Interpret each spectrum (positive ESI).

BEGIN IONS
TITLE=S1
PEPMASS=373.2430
86.0971 999 C5H12N+
102.0526 153
120.0809 332 C8H10N+
132.0802 194 C9H10N+
132.1043 217
143.1166 801
144.1168 136
156.0775 142 C6H10N3O2+
157.1312 256
159.0874 225 C5H11N4O2+
177.1018 268 C10H13N2O+
185.1314 206 C14H17+
189.1230 287 C8H17N2O3+
197.1240 142 C5H17N4O4+
215.1378 305 C10H19N2O3+
216.1410 186
242.1503 250 C11H20N3O3+
243.1342 972 C11H19N2O4+
262.1446 128 C15H20NO3+
263.1342 149 C9H19N4O5+
266.1590 132
302.2049 132
316.1362 161
353.2038 229
355.2313 281
371.1523 200
371.2136 206
373.2416 473 precursor
END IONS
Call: Likely formula C17H32N4O5 ([M+H]+, ion C17H33N4O5+). A better scan would help confirm this. (p = 0.80). Retention 2.4 min.

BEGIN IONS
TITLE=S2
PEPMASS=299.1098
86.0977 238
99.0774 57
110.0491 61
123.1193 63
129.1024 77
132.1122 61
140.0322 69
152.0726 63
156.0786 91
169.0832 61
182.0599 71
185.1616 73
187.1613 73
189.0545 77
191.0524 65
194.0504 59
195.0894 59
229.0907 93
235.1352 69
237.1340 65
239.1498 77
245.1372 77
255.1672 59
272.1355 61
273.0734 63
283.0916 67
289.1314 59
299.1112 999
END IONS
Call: Low-mass fragments fit 132.1122 C5H14N3O+, 86.0977 C5H12N+. Possible markers: 86.0977 (leucine or isoleucine immonium). No confident formula. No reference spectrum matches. Retention 2.4 min.

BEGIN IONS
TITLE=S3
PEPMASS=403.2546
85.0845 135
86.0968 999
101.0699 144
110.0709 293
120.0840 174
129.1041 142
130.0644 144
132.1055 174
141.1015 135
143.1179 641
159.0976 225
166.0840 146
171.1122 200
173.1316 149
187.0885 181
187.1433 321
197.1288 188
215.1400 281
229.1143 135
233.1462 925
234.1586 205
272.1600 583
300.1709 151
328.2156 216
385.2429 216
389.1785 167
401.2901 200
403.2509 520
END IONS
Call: Precursor loses H2O to 385.2429. Low-mass fragments fit 101.0699 C4H9N2O+, 86.0968 C5H12N+. Possible markers: 86.0968 (leucine or isoleucine immonium). No confident formula. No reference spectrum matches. Retention 2.4 min.

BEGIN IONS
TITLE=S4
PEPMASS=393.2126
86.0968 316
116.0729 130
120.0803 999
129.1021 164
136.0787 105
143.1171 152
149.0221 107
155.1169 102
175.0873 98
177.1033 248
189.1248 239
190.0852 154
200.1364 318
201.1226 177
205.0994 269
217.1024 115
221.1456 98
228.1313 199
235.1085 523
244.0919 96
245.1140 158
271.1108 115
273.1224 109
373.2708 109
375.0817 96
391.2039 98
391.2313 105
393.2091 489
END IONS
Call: Low-mass fragments fit 86.0968 C5H12N+. Possible markers: 86.0968 (leucine or isoleucine immonium). No confident formula. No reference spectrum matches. Retention 2.5 min.

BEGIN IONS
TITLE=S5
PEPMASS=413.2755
84.0421 31
86.0966 311 C5H12N+
110.0721 48 C5H8N3+
116.0687 45
120.0813 107 C8H10N+
124.0757 38
132.1012 61 C6H14NO2+
136.0742 39
143.1196 70
157.1353 35
164.0837 33
175.0891 31
183.1481 47 C10H19N2O+
185.1317 86 C14H17+
213.1617 36
229.1540 999 C11H21N2O3+
230.1561 120
231.1712 145 C11H23N2O3+
264.0925 37
279.1185 31
284.1992 85
298.2124 52 C15H28N3O3+
324.1950 31
334.1387 31
358.2534 40
378.1937 40
411.1843 40
411.2360 49
END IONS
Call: Likely formula C20H36N4O5 ([M+H]+, ion C20H37N4O5+). (p = 0.89). Retention 2.5 min.

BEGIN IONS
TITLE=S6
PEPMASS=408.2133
86.0971 854 C5H12N+
110.0723 147 C5H8N3+
120.0804 589 C8H10N+
121.0844 107
130.0478 102
132.0816 131 C9H10N+
132.1026 277 C6H14NO2+
136.0737 342
166.0874 633 C9H12NO2+
187.1069 113 C8H15N2O3+
197.1301 328 C10H17N2O2+
201.1259 159
204.1332 105 C8H18N3O3+
215.1396 505 C10H19N2O3+
227.1777 151 C17H23+
243.1328 999 C11H19N2O4+
244.1302 151 C10H18N3O4+
245.1166 123 C15H17O3+
249.1584 199 C14H21N2O2+
277.1147 153
277.1539 173 C15H21N2O3+
295.1272 205 C14H19N2O5+
356.2065 165
390.2027 181 C20H28N3O5+
405.7356 109
406.1447 103
406.2020 135
408.2176 468 precursor
END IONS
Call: Likely formula C20H29N3O6 ([M+H]+, ion C20H30N3O6+). (p = 0.99). Retention 2.5 min.
Chance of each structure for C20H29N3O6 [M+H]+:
Glu-Ile-Phe, CCC(C)C(NC(=O)C(N)CCC(=O)O)C(=O)NC(Cc1ccccc1)C(=O)O (7%)
Ile-Glu-Phe, CCC(C)C(N)C(=O)NC(CCC(=O)O)C(=O)NC(Cc1ccccc1)C(=O)O (4%)
Leu-Glu-Phe, CC(C)CC(N)C(=O)NC(CCC(=O)O)C(=O)NC(Cc1ccccc1)C(=O)O (4%)
CCC(C)C(NC(=O)CCC(N)C(=O)O)C(=O)NC(Cc1ccccc1)C(=O)O (3%)
something else (82%)

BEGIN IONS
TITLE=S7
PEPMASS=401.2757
86.0966 859 C5H12N+
116.0720 143 C5H10NO2+
118.0694 106
118.0886 92
120.0807 286 C8H10N+
125.0711 78 C6H9N2O+
129.1016 129 C6H13N2O+
136.0792 140
137.0495 77
143.1176 133 C7H15N2O+
147.0987 82
171.1140 150 C8H15N2O2+
173.1055 111
199.1866 141
201.1253 104
215.1189 85 C13H15N2O+
227.1736 78
229.1559 558 C11H21N2O3+
231.1673 117
245.1838 184
270.1801 409 C13H24N3O3+
271.1797 97 C17H23N2O+
288.1886 80
357.1506 116
374.2285 90
384.6704 102
399.2575 177
401.2759 999 precursor
END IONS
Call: Likely formula C19H36N4O5 ([M+H]+, ion C19H37N4O5+). A better scan would help confirm this. (p = 0.89). Retention 2.5 min.

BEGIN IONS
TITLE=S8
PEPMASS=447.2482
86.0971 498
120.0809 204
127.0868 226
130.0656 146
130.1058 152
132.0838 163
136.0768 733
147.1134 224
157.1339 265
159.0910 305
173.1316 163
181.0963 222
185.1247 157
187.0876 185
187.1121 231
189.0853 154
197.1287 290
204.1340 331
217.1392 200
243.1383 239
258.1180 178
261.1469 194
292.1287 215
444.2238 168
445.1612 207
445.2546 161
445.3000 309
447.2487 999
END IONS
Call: Low-mass fragments fit 136.0768 C8H10NO+, 130.0656 C9H8N+, 120.0809 C8H10N+, 86.0971 C5H12N+. Possible markers: 136.0768 (tyrosine immonium), 130.0656 (indole methylene), 120.0809 (phenylalanine immonium). No confident formula. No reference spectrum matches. Retention 2.5 min.

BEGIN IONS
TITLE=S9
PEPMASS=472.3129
86.0973 615 C5H12N+
102.0556 101 C4H8NO2+
120.0807 199 C8H10N+
131.1179 186 C6H15N2O+
180.1022 93 C10H14NO2+
185.1667 192
187.1102 130
196.1433 144 C10H18N3O+
197.1250 152 C5H17N4O4+
199.1802 115 C11H23N2O+
214.1562 211 C10H20N3O2+
215.1402 129 C10H19N2O3+
225.1242 202 C11H17N2O3+
229.1205 98
229.1519 182
231.1712 179 C11H23N2O3+
242.1500 999 C11H20N3O3+
243.1354 274 C11H19N2O4+
247.1105 174
261.1422 119
272.1777 86
342.2005 250 C16H28N3O5+
355.2354 336 C17H31N4O4+
356.2206 110
470.2028 95
470.2551 170
470.2985 134
472.3116 998 precursor
END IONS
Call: Ion formula probably C22H42N5O6+. (p = 0.81). Retention 2.5 min.

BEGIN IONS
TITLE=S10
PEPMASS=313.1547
83.0822 29
86.0965 318 C5H12N+
103.0548 42 C8H7+
110.0699 44
120.0804 999 C8H10N+
121.0846 135
132.1012 242 C6H14NO2+
149.0613 49
156.0735 35
156.1409 34
166.0864 175 C9H12NO2+
168.0834 50
176.0791 60
192.0626 29
194.1471 29
195.1609 31
208.1357 32
221.1020 76
239.1163 48 C15H15N2O+
243.1177 62
249.0984 43
251.0788 36
267.1074 213
268.1016 41
287.1559 32
294.1729 30
303.1661 39
313.1556 207 precursor
END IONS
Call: [M+H]+ of C18H20N2O3; probably Phe-Phe, NC(Cc1ccccc1)C(=O)NC(Cc1ccccc1)C(=O)O or a near isomer. (p = 0.81). Retention 2.4 min.
Chance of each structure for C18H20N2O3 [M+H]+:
Phe-Phe, NC(Cc1ccccc1)C(=O)NC(Cc1ccccc1)C(=O)O (81%)
something else (19%)

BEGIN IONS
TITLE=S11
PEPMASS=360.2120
86.0972 250 C5H12N+
88.0388 91 C3H6NO2+
104.0539 90
110.0711 61 C5H8N3+
120.0796 90 C8H10N+
129.1032 116 C6H13N2O+
132.0833 52
132.1028 133 C6H14NO2+
141.1016 77 C7H13N2O+
143.1169 256 C7H15N2O+
159.0936 80
166.0846 77
170.0601 54 C11H8NO+
186.1254 92
187.1089 61 C8H15N2O3+
189.1237 90 C8H17N2O3+
193.0343 54
201.1242 999 C9H17N2O3+
202.1234 74 C13H16NO+
209.1084 61
214.1126 90
217.1377 55
220.1346 54 C13H18NO2+
229.1193 774 C10H17N2O4+
230.1131 65 C9H16N3O4+
342.1970 59
358.2257 52
360.2148 395 precursor
END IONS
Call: Likely formula C16H29N3O6 ([M+H]+, ion C16H30N3O6+). (p = 0.82). Retention 2.4 min.
Chance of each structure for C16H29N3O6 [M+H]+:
Leu-Asp-Leu, CC(C)CC(N)C(=O)NC(CC(=O)O)C(=O)NC(CC(C)C)C(=O)O (10%)
Asp-Ile-Leu, CCC(C)C(NC(=O)C(N)CC(=O)O)C(=O)NC(CC(C)C)C(=O)O (9%)
Asp-Leu-Leu, CC(C)CC(NC(=O)C(CC(C)C)NC(=O)C(N)CC(=O)O)C(=O)O (7%)
Asp-Ile-Ile, CCC(C)C(NC(=O)C(NC(=O)C(N)CC(=O)O)C(C)CC)C(=O)O (7%)
Leu-Asp-Ile, CCC(C)C(NC(=O)C(CC(=O)O)NC(=O)C(N)CC(C)C)C(=O)O (6%)
something else (61%)

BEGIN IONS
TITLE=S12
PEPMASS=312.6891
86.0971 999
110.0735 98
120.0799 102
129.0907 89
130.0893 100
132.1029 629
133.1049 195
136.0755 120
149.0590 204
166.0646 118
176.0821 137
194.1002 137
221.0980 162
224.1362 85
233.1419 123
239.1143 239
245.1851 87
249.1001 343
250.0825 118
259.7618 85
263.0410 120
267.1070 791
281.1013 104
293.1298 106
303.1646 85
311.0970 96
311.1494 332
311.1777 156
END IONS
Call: Low-mass fragments fit 86.0971 C5H12N+. Possible markers: 86.0971 (leucine or isoleucine immonium). No confident formula. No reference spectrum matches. Retention 2.4 min.

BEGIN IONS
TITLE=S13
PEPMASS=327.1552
84.0827 101
86.0978 232 C5H12N+
102.0552 101 C4H8NO2+
120.0801 114 C8H10N+
138.0542 112 C7H8NO2+
150.0576 108
166.0499 157 C8H8NO3+
178.1241 199 C11H16NO+
194.1165 234 C11H16NO2+
222.1126 492 C12H16NO3+
224.1264 325
229.1489 101
249.1242 141 C13H17N2O3+
250.1061 999 C13H16NO4+
251.1100 165
264.1223 213 C14H18NO4+
267.1350 728 C13H19N2O4+
268.1391 225
274.1076 136 C15H16NO4+
288.1375 110
291.1419 194
292.1177 809 C15H18NO5+
293.1234 246
294.1268 128
309.1208 116
309.1410 108
310.1338 178
327.1552 414 precursor
END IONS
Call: Ion formula probably C15H23N2O6+. (p = 0.52). Retention 2.4 min.

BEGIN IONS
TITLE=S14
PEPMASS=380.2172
86.0968 328 C5H12N+
101.0690 104
107.0461 91 C2H7N2O3+
116.0681 112
120.0810 392 C8H10N+
121.0872 110
128.0526 79
136.0801 95
137.0830 97
143.1154 107
166.0887 91
175.1199 131
178.1343 86 C10H16N3+
185.1648 143 C10H21N2O+
187.1442 999 C9H19N2O2+
207.1183 90 C16H15+
215.1374 877
221.1300 260 C12H17N2O2+
233.1646 200 C14H21N2O+
235.1042 90
243.0575 86
261.1637 204
265.1496 117
345.0949 155
378.1544 141
378.2050 269
378.7012 128
380.2181 299 precursor
END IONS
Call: Likely formula C19H29N3O5 ([M+H]+, ion C19H30N3O5+). (p = 0.83). Retention 2.5 min.
Chance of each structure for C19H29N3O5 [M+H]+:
Thr-Leu-Phe, CC(C)CC(NC(=O)C(N)C(C)O)C(=O)NC(Cc1ccccc1)C(=O)O (20%)
Thr-Ile-Phe, CCC(C)C(NC(=O)C(N)C(C)O)C(=O)NC(Cc1ccccc1)C(=O)O (18%)
something else (62%)

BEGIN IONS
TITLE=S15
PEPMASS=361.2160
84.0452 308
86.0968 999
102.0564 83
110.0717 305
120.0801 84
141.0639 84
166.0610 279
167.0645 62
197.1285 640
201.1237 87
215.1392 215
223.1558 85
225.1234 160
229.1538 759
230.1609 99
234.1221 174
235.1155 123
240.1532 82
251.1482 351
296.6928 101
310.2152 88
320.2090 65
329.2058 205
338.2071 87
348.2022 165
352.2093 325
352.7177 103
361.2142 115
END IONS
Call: Ion formula probably C16H30N3O6+. What was isolated is the M+1 isotope of that ion. (p = 0.73). Retention 2.4 min.

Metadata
Species: Mus musculus
Mass spectrometer: Bruker impact HD (Q-TOF)
Preparation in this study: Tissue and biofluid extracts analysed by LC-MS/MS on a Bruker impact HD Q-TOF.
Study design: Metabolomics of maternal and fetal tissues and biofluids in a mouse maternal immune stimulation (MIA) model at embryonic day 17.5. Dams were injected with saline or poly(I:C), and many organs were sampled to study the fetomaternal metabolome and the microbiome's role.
Time: embryonic day 17.5
Treatment: poly(I:C) (maternal immune stimulation)
Study: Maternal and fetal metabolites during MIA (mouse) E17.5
